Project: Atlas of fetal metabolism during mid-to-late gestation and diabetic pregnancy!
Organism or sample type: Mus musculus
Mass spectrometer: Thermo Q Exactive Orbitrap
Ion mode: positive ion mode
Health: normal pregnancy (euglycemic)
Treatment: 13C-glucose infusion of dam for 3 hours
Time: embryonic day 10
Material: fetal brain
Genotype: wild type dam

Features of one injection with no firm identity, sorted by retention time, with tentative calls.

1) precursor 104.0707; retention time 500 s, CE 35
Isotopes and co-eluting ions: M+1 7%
strong [over 30%]: 86.0604 [C4H8NO+ (H2O lost)]; 87.0444 [C4H7O2+ (NH3 lost)]. medium [10 to 30%]: 69.0340 [C4H5O+ (H2O + NH3 lost)]; 104.0708 [C4H10NO2+ precursor]. weak [up to 10%]: 57.0342; 58.0659; 68.0500; 75.0448; 87.0225; 87.0648.
Interpretation: Likely gamma-Aminobutyric acid, NCCCC(=O)O (C4H9NO2, [M+H]+). Estimated probability 0.75.
Candidates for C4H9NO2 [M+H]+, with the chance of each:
  gamma-Aminobutyric acid, NCCCC(=O)O 75%
  none of these 25%

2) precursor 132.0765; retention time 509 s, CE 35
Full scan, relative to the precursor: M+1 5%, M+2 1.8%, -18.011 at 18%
strong [over 30%]: 90.0553 [C3H8NO2+ (CH2N2 lost)]; 132.0765 [C4H10N3O2+ precursor]. weak [up to 10%]: 86.0516; 86.0603; 86.0967; 87.0557; 90.0326; 90.0755; 114.0663; 115.0504.
Interpretation: Tentatively Creatine, CN(CC(=O)O)C(=N)N (C4H9N3O2, [M+H]+). Class: Carboxylic acids and derivatives. Estimated probability 0.68.
Candidates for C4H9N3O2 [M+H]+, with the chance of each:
  Creatine, CN(CC(=O)O)C(=N)N 68%
  none of these 32%

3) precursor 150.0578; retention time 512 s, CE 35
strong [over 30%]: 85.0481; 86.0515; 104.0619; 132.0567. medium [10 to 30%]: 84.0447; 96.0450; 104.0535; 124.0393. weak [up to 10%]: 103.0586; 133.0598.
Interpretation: Best ion formula, uncertain: C5H12NO2S+. Some main peaks are unassigned, so the spectrum may be mixed. The spectrum may be mixed.

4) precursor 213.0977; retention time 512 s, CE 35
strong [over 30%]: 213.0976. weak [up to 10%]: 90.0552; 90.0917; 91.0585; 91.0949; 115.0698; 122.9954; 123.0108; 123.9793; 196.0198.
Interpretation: Ion formula C7H18NO4S+; adduct and structure open. What was isolated is the M+1 isotope of that ion. The spectrum may be mixed.

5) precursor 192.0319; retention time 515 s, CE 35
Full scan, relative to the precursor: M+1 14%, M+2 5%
strong [over 30%]: 146.0266 [C5H8NO2S+ (CH2O2 lost)]. medium [10 to 30%]: 88.0396 [C3H6NO2+ (C3H4O2S lost)]; 100.0217 [C4H6NS+ (C2H4O4 lost)]; 105.0006 [C3H5O2S+ (C3H5NO2 lost)]. weak [up to 10%]: 58.9955; 86.9902 [C3H3OS+ (C3H7NO3 lost)]; 129.0004; 147.0106; 175.0058; 192.0320 [C6H10NO4S+ precursor].
Interpretation: Tentatively 2-methyl-1,3-thiazolidine-2,4-dicarboxylic acid, CC1(C(=O)O)NC(C(=O)O)CS1 (C6H9NO4S, [M+H]+). Class: Carboxylic acids and derivatives. Estimated probability 0.50.
Candidates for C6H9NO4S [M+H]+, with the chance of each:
  2-methyl-1,3-thiazolidine-2,4-dicarboxylic acid, CC1(C(=O)O)NC(C(=O)O)CS1 50%
  2-(carboxymethyl)-1,3-thiazolidine-4-carboxylic acid, O=C(O)CC1NC(C(=O)O)CS1 8%
  2-methyl-1,3-thiazolidine-2,5-dicarboxylic acid, CC1(C(=O)O)NCC(C(=O)O)S1 5%
  thiomorpholine-3,5-dicarboxylic acid, O=C(O)C1CSCC(C(=O)O)N1 4%
  none of these 33%

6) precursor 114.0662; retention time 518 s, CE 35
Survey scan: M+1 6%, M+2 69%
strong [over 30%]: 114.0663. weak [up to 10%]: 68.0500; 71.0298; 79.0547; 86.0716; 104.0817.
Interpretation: Likely formula C4H7N3O ([M+H]+, ion C4H8N3O+).

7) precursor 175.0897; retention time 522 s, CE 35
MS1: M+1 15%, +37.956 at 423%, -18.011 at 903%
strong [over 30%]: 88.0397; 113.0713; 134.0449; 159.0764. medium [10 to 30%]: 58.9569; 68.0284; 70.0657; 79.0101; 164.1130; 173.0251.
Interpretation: Fragments with one fitting formula: 113.0713 C5H9N2O+, 70.0657 C4H8N+.

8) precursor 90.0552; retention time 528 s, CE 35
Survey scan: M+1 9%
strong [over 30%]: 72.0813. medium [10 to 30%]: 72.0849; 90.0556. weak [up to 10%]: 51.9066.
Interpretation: Ion formula C3H8NO2+; adduct and structure open. A better scan would help confirm this. Some main peaks are unassigned, so the spectrum may be mixed.

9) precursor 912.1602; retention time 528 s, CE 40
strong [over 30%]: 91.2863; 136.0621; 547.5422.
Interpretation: Ion formula C27H45N7O20P3S+; adduct and structure open. A better scan would help confirm this. Some main peaks are unassigned, so the spectrum may be mixed.

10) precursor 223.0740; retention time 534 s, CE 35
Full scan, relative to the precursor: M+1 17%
strong [over 30%]: 134.0268 [C4H8NO2S+ (C3H7NO2 lost)]; 149.0232. medium [10 to 30%]: 88.0220 [C3H6NS+ (C4H9NO4 lost)]; 92.0129; 140.1075; 157.0809. weak [up to 10%]: 66.0929; 110.0515.
Interpretation: Likely Cystathionine, NC(CCSCC(N)C(=O)O)C(=O)O (C7H14N2O4S, [M+H]+). Class: Carboxylic acids and derivatives. A better scan would help confirm this. Estimated probability 0.84.
Candidates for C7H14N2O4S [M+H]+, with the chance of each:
  Cystathionine, NC(CCSCC(N)C(=O)O)C(=O)O 84%
  none of these 16%

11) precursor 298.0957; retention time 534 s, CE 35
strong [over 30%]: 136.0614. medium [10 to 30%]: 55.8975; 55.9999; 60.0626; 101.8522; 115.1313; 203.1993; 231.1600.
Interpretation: Best ion formula, uncertain: C11H16N5O3S+. Some main peaks are unassigned, so the spectrum may be mixed.

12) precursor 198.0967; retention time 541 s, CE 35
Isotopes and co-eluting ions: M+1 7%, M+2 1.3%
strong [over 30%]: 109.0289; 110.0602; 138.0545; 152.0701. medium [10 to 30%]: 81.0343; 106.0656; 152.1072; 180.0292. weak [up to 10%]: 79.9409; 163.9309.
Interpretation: Best ion formula, uncertain: C6H16NO6+. Some main peaks are unassigned, so the spectrum may be mixed.

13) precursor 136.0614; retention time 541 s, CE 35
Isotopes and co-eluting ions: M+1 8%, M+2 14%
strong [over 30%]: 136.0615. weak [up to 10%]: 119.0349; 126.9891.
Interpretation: Ion formula C5H6N5+; adduct and structure open. May be an in-source fragment.

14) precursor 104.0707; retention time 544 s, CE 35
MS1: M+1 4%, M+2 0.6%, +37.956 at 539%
strong [over 30%]: 86.0604 [C4H8NO+ (H2O lost)]; 104.0708 [C4H10NO2+ precursor]. medium [10 to 30%]: 57.0341 [C3H5O+ (CH5NO lost)]; 58.0658 [C3H8N+ (CH2O2 lost)]; 87.0445 [C4H7O2+ (NH3 lost)]. weak [up to 10%]: 97.0168; 97.9821.
Interpretation: Tentatively 3-aminoisobutanoic acid, CC(CN)C(=O)O (C4H9NO2, [M+H]+). Estimated probability 0.62.
Candidates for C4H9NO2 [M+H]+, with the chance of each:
  3-aminoisobutanoic acid, CC(CN)C(=O)O 62%
  none of these 38%

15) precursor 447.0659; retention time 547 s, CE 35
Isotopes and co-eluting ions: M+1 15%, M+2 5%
strong [over 30%]: 112.0506 [C4H6N3O+]. weak [up to 10%]: 97.0286 [C5H5O2+]; 112.0155; 112.0815; 124.0158.
Interpretation: [M+H]+ of C11H20N4O11P2; probably Cdp-ethanolamine, NCCOP(=O)(O)OP(=O)(O)OCC1OC(n2ccc(N)nc2=O)C(O)C1O or a near isomer. Estimated probability 0.82.
Candidates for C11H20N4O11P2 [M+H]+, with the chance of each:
  Cdp-ethanolamine, NCCOP(=O)(O)OP(=O)(O)OCC1OC(n2ccc(N)nc2=O)C(O)C1O 24%
  none of these 76%

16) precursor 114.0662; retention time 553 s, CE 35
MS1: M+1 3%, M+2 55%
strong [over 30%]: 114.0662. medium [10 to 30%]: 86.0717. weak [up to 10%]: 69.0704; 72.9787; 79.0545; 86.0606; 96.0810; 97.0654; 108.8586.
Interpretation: Likely formula C4H7N3O ([M+H]+, ion C4H8N3O+).

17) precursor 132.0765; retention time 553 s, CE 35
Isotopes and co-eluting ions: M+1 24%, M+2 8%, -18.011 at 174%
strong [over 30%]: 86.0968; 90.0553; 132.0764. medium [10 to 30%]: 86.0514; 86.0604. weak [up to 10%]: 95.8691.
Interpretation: Fragments with one fitting formula: 90.0553 C3H8NO2+, 86.0604 C4H8NO+.

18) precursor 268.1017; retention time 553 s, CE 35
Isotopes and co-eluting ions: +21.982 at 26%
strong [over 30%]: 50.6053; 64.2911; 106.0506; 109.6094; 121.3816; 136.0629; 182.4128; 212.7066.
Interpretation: Ion formula C9H18NO8+; adduct and structure open. A better scan would help confirm this. Some main peaks are unassigned, so the spectrum may be mixed.

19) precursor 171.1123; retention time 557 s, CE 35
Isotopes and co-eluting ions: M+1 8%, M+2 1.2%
strong [over 30%]: 98.9844; 171.1124 [C8H15N2O2+ precursor]. medium [10 to 30%]: 124.9997; 125.1072 [C7H13N2+ (CH2O2 lost)]. weak [up to 10%]: 72.0449 [C3H6NO+ (C5H9NO lost)]; 89.0712 [C3H9N2O+ (C5H6O lost)]; 114.0913 [C6H12NO+ (C2H3NO lost)]; 126.0912 [C7H12NO+ (CH3NO lost)]; 142.0861 [C7H12NO2+ (CH3N lost)]; 154.0858 [C8H12NO2+ (NH3 lost)].
Interpretation: Ion formula C8H15N2O2+; adduct and structure open. Estimated probability 0.91.

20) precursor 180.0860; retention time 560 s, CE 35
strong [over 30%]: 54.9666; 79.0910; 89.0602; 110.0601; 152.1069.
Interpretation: Best ion formula, uncertain: C6H14NO5+. Some main peaks are unassigned, so the spectrum may be mixed. The spectrum may be mixed.

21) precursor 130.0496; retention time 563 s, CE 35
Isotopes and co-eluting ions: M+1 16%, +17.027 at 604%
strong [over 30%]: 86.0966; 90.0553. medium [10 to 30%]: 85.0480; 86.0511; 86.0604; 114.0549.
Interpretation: Ion formula C5H8NO3+; adduct and structure open. A better scan would help confirm this.

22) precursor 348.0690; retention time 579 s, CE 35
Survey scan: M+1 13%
strong [over 30%]: 136.0615. weak [up to 10%]: 76.9983; 97.0288 [C5H5O2+]; 171.1130 [C8H15N2O2+ (C2N3O5P lost)]; 197.0637.
Interpretation: Likely formula C10H14N5O7P ([M+H]+, ion C10H15N5O7P+). Estimated probability 0.77.
Candidates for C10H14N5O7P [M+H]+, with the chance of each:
  adenosine 5'-monophosphate, Nc1ncnc2c1ncn2C1OC(COP(=O)(O)O)C(O)C1O 44%
  2'-Adenylic acid, Nc1ncnc2c1ncn2C1OC(CO)C(O)C1OP(=O)(O)O 9%
  Alpha-adenosine monophosphate, Nc1ncnc2ncn(C3OC(COP(=O)(O)O)C(O)C3O)c12 3%
  none of these 44%

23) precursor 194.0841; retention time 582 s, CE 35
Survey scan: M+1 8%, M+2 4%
strong [over 30%]: 72.0813 [C4H10N+ (C3H6O3S lost)]; 123.0110 [C3H7O3S+ (C4H9N lost)]; 194.0843 [C7H16NO3S+ precursor]. medium [10 to 30%]: 147.0802. weak [up to 10%]: 71.0734; 112.1119; 135.0439; 141.0213; 147.0293; 148.0222.
Interpretation: Best ion formula, uncertain: C7H16NO3S+. Estimated probability 0.77.

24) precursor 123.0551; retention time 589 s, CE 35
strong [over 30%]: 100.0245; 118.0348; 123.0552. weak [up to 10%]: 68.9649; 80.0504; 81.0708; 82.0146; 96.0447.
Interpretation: Best ion formula, uncertain: C6H7N2O+. The spectrum may be mixed.

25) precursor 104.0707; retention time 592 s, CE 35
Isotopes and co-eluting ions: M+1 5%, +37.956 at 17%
strong [over 30%]: 86.0604 [C4H8NO+ (H2O lost)]; 104.0707 [C4H10NO2+ precursor]. medium [10 to 30%]: 57.0343 [C3H5O+ (CH5NO lost)]; 58.0659 [C3H8N+ (CH2O2 lost)]. weak [up to 10%]: 52.0762; 57.0318; 75.0446; 87.0446 [C4H7O2+ (NH3 lost)].
Interpretation: Tentatively 3-aminoisobutanoic acid, CC(CN)C(=O)O (C4H9NO2, [M+H]+). Estimated probability 0.61.
Candidates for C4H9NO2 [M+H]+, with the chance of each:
  3-aminoisobutanoic acid, CC(CN)C(=O)O 61%
  none of these 39%

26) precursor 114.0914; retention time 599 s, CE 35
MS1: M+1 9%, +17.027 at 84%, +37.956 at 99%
strong [over 30%]: 70.0657 [C4H8N+ (C2H4O lost)]. medium [10 to 30%]: 88.0765 [C4H10NO+ (C2H2 lost)]. weak [up to 10%]: 66.0039; 77.9508; 91.9587; 98.0970.
Interpretation: Likely formula C6H11NO ([M+H]+, ion C6H12NO+). Estimated probability 0.81.
Candidates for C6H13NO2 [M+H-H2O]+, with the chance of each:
  4-(2-Hydroxyethyl)morpholine, OCCN1CCOCC1 10%
  none of these 90%

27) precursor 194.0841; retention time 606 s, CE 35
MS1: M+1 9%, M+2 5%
strong [over 30%]: 72.0813 [C4H10N+ (C3H6O3S lost)]; 123.0110 [C3H7O3S+ (C4H9N lost)]; 194.0842 [C7H16NO3S+ precursor]. medium [10 to 30%]: 147.0801. weak [up to 10%]: 70.0653; 71.0735; 135.0439; 141.0215; 148.0334; 176.9606.
Interpretation: Best ion formula, uncertain: C7H16NO3S+. Estimated probability 0.77.

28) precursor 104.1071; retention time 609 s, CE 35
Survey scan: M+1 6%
strong [over 30%]: 104.1072 [C5H14NO+ precursor]. weak [up to 10%]: 58.0658 [C3H8N+ dimethyliminium]; 60.0814 [C3H10N+ protonated trimethylamine]; 86.0604.
Interpretation: Likely Choline, C[N+](C)(C)CCO (C5H14NO, [M]+). Class: Organonitrogen compounds. Estimated probability 0.89.
Candidates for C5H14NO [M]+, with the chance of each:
  Choline, C[N+](C)(C)CCO 89%
  none of these 11%

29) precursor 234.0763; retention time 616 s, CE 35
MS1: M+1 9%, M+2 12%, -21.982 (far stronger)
strong [over 30%]: 144.9928 [C3H6NaO3S+ (C4H11NO lost)]. medium [10 to 30%]: 112.0733 [C4H11NNaO+ (C3H6O3S lost)]; 173.0809; 217.1070; 234.0750 [C7H17NNaO4S+ precursor]. weak [up to 10%]: 96.9519; 129.0544; 155.0702; 163.0032 [C3H8NaO4S+ (C4H9N lost)]; 199.0956.
Interpretation: Tentatively C[N+](C)(CCO)CCCS(=O)(=O)[O-] (C7H17NO4S, [M+Na]+). Class: Organic sulfonic acids and derivatives. Estimated probability 0.58.
Candidates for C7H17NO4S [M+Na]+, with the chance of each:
  C[N+](C)(CCO)CCCS(=O)(=O)[O-] 58%
  none of these 42%

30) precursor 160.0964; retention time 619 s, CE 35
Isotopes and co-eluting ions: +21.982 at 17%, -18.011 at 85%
strong [over 30%]: 98.0605 [C5H8NO+ (C2H6O2 lost)]; 144.0656 [C6H10NO3+ (CH4 lost)]. medium [10 to 30%]: 78.9552; 84.8329.
Interpretation: Likely formula C7H13NO3 ([M+H]+, ion C7H14NO3+). Estimated probability 0.76.

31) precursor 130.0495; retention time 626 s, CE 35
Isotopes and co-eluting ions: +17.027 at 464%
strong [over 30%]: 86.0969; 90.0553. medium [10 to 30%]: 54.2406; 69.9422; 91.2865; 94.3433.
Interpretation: Ion formula C5H8NO3+; adduct and structure open. Some main peaks are unassigned, so the spectrum may be mixed.

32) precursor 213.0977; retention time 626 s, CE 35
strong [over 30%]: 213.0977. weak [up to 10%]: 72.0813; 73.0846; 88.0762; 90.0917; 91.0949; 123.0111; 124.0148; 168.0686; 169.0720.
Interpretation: Ion formula C7H18NO4S+; adduct and structure open. Class: Organic sulfonic acids and derivatives. What was isolated is the M+1 isotope of that ion. Estimated probability 0.98.

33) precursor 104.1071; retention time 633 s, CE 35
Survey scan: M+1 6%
strong [over 30%]: 104.1072 [C5H14NO+ precursor]. weak [up to 10%]: 58.0657 [C3H8N+ (C2H6O lost)]; 60.0814 [C3H10N+ (C2H4O lost)].
Interpretation: Best ion formula, uncertain: C5H14NO+. Estimated probability 0.70.

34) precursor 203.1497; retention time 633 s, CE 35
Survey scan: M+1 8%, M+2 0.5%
strong [over 30%]: 70.0657 [C4H8N+ (C4H11N3O2 lost)]; 88.0873 [C3H10N3+ (C5H9NO2 lost)]; 116.0706 [C5H10NO2+ (C3H9N3 lost)]; 158.1285 [C7H16N3O+ (CH3NO lost)]; 203.1498 [C8H19N4O2+ precursor]. medium [10 to 30%]: 158.0923 [C6H12N3O2+ (C2H7N lost)]. weak [up to 10%]: 71.0609 [C3H7N2+ (C5H12N2O2 lost)]; 115.0866 [C5H11N2O+ (C3H8N2O lost)]; 133.0968 [C5H13N2O2+ (C3H6N2 lost)]; 172.1079 [C7H14N3O2+ (CH5N lost)].
Interpretation: Tentatively Symmetric dimethylarginine, CN=C(NC)NCCCC(N)C(=O)O (C8H18N4O2, [M+H]+). Class: Carboxylic acids and derivatives. Estimated probability 0.53.
Candidates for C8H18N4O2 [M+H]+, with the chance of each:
  Symmetric dimethylarginine, CN=C(NC)NCCCC(N)C(=O)O 53%
  N,N-dimethylarginine, [H]N=C(NCCCC(N)C(=O)O)N(C)C 12%
  none of these 35%
